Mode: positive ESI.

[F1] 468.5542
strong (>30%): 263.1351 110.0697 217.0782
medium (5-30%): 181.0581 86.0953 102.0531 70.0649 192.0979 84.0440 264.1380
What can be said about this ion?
Small ions: 102.0531 C4H8NO2+, 86.0953 C5H12N+, 84.0440 C4H6NO+, 70.0649 C4H8N+. Commonly read as 86.0953 (leucine or isoleucine immonium), 70.0649 (proline immonium), though other structures fit. RT 3.2 min.

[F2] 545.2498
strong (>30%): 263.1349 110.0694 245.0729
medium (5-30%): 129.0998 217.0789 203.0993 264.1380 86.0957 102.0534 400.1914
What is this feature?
Small ions: 102.0534 C4H8NO2+, 86.0957 C5H12N+. Commonly read as 86.0957 (leucine or isoleucine immonium), though other structures fit. RT 3.3 min.

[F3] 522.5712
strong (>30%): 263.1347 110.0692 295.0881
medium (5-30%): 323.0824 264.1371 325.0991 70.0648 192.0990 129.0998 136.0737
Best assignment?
Small ions: 70.0648 C4H8N+. RT 3.3 min.

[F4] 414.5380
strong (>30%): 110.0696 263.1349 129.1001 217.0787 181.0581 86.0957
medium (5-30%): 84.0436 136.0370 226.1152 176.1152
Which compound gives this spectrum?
Small ions: 86.0957 C5H12N+. Commonly read as 86.0957 (leucine or isoleucine immonium), though other structures fit. RT 3.3 min.

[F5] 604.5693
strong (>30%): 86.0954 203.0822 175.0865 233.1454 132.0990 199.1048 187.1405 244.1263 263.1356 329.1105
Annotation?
Small ions: 86.0954 C5H12N+. Commonly read as 86.0954 (leucine or isoleucine immonium), though other structures fit. RT 3.3 min.

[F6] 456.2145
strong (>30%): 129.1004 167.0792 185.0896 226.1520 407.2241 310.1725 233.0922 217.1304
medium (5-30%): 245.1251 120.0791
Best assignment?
Ranked ion formulas (unconfirmed): C17H34N3O11+ (94% of fragment height). RT 3.3 min.

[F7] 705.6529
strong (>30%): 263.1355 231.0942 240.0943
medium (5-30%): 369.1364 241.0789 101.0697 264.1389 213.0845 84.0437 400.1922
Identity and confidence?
Small ions: 101.0697 C4H9N2O+. RT 3.3 min.

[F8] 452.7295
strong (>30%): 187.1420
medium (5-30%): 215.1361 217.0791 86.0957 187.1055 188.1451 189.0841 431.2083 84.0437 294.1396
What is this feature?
Small ions: 86.0957 C5H12N+. Commonly read as 86.0957 (leucine or isoleucine immonium), though other structures fit. RT 3.3 min.

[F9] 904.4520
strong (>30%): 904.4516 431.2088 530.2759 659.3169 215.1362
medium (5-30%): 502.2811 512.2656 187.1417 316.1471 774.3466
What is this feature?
Not annotated. RT 3.4 min.

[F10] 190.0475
strong (>30%): 144.0421 [C9H6NO+ (CH2O2 lost)] 162.0527 [C9H8NO2+ (CO lost)] 116.0480 [C8H6N+ (C2H2O3 lost)]
medium (5-30%): 89.0373 [C7H5+ (C3H3NO3 lost)] 145.0453 163.0560
weak (<5%): 117.0520
What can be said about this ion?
[M+H]+ of C10H7NO3; a weak lead is Kynurenic acid, O=C(O)c1cc(=O)c2ccccc2[nH]1 or something close to it. Likely class: Quinolines and derivatives. RT 3.4 min.
Ranked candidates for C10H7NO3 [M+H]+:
- Kynurenic acid, O=C(O)c1cc(=O)c2ccccc2[nH]1: 39%
- 8-hydroxy-2-quinolinecarboxylic acid, O=C(O)c1ccc2cccc(O)c2n1: 5%
- none of these: 56%

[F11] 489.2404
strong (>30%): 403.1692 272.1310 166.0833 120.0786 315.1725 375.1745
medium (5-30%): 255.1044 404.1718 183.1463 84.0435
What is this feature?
Ranked ion formulas (unconfirmed): C22H37N2O10+ (100% of fragment height). RT 3.4 min.

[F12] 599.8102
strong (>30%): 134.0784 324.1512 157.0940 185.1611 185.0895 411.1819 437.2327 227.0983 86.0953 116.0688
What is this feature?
Small ions: 116.0688 C5H10NO2+, 86.0953 C5H12N+. Commonly read as 86.0953 (leucine or isoleucine immonium), though other structures fit. RT 3.4 min.

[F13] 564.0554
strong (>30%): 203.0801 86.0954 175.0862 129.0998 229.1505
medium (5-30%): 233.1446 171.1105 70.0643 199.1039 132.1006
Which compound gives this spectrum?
Small ions: 86.0954 C5H12N+, 70.0643 C4H8N+. Commonly read as 86.0954 (leucine or isoleucine immonium), 70.0643 (proline immonium), though other structures fit. RT 3.4 min.

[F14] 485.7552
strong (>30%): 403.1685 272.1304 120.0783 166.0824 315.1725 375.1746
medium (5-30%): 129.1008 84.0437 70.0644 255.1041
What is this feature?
Small ions: 70.0644 C4H8N+. Commonly read as 70.0644 (proline immonium), though other structures fit. RT 3.4 min.

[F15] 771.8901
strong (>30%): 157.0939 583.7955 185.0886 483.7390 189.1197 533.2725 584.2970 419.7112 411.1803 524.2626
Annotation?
Unknown. RT 3.4 min.

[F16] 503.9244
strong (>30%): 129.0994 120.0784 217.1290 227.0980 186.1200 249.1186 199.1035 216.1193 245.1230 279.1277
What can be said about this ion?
Unknown. RT 3.4 min.

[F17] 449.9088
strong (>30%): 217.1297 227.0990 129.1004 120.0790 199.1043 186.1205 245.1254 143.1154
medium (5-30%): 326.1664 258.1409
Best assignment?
Unassigned. RT 3.4 min.

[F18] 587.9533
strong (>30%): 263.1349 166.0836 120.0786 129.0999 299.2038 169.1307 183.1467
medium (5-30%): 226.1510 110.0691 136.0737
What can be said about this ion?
Not annotated. RT 3.4 min.

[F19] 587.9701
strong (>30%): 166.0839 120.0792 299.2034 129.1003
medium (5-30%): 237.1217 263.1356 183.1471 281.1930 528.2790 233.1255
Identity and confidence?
Not annotated. RT 3.5 min.

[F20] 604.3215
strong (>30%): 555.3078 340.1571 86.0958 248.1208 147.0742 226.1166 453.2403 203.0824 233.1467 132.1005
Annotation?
Small ions: 147.0742 C5H11N2O3+, 86.0958 C5H12N+. Commonly read as 86.0958 (leucine or isoleucine immonium), though other structures fit. RT 3.5 min.

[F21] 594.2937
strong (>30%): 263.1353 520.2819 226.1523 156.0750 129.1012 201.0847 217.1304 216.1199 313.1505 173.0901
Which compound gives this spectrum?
Not annotated. RT 3.5 min.

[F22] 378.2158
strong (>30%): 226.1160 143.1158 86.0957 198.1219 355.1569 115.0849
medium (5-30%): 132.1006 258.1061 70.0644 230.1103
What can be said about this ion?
Small ions: 115.0849 C5H11N2O+, 86.0957 C5H12N+, 70.0644 C4H8N+. Commonly read as 86.0957 (leucine or isoleucine immonium), though other structures fit. RT 3.5 min.

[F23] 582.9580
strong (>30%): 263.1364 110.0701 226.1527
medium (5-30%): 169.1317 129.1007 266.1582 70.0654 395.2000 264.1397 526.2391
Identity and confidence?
Small ions: 70.0654 C4H8N+. Commonly read as 70.0654 (proline immonium), though other structures fit. RT 3.5 min.

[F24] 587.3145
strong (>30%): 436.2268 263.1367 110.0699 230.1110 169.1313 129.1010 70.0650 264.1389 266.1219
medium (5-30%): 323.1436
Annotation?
Small ions: 70.0650 C4H8N+. Commonly read as 70.0650 (proline immonium), though other structures fit. RT 3.5 min.

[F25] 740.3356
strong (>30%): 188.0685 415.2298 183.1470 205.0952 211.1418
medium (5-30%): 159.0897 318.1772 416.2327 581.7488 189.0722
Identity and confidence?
Unknown. RT 3.6 min.

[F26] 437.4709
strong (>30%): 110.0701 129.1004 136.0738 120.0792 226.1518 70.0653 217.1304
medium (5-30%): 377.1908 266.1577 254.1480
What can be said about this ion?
Small ions: 70.0653 C4H8N+. Commonly read as 70.0653 (proline immonium), though other structures fit. RT 3.6 min.

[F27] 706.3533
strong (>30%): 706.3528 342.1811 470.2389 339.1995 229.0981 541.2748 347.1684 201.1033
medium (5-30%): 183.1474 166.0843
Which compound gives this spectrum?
Ranked ion formulas (unconfirmed): C32H56N3O12S+ (100% of fragment height). RT 3.6 min.

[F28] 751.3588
strong (>30%): 489.2299 751.3593 [precursor] 263.1364 [C14H19N2O3+] 326.1679 261.1207 [C14H17N2O3+] 233.1263 [C13H17N2O2+]
medium (5-30%): 360.1889 490.2321 197.1261 [C10H17N2O2+] 166.0841 [C9H12NO2+]
What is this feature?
Likely CC(C)C(NC(=O)C1CCCN1C(=O)C(N)Cc1ccc(O)cc1)C(=O)NC(CCC(=O)O)C(=O)N1CCCC1C(=O)NC(Cc1ccccc1)C(=O)O or a close isomer (C38H50N6O10, [M+H]+). Likely class: Carboxylic acids and derivatives. RT 3.6 min.
Ranked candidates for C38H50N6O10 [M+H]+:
- CC(C)C(NC(=O)C1CCCN1C(=O)C(N)Cc1ccc(O)cc1)C(=O)NC(CCC(=O)O)C(=O)N1CCCC1C(=O)NC(Cc1ccccc1)C(=O)O: 78%
- none of these: 22%

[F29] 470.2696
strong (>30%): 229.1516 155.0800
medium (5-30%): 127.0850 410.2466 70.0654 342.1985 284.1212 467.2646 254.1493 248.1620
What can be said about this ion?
Mass differences fit C2H4O2 to 410.2466. Small ions: 70.0654 C4H8N+. Commonly read as 70.0654 (proline immonium), though other structures fit. RT 3.6 min.

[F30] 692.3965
strong (>30%): 263.1362 [C14H19N2O3+] 136.0735
medium (5-30%): 227.1729 [C12H23N2O2+] 199.1783 [C11H23N2O+] 264.1371 292.1265 226.1517 181.0949 [C9H13N2O2+] 169.1313 326.1670
Which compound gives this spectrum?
Tentative composition C33H54N7O9+. The call may need more than this one scan. RT 3.6 min.

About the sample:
Sample origin: Mus musculus
MS platform: impact
Sample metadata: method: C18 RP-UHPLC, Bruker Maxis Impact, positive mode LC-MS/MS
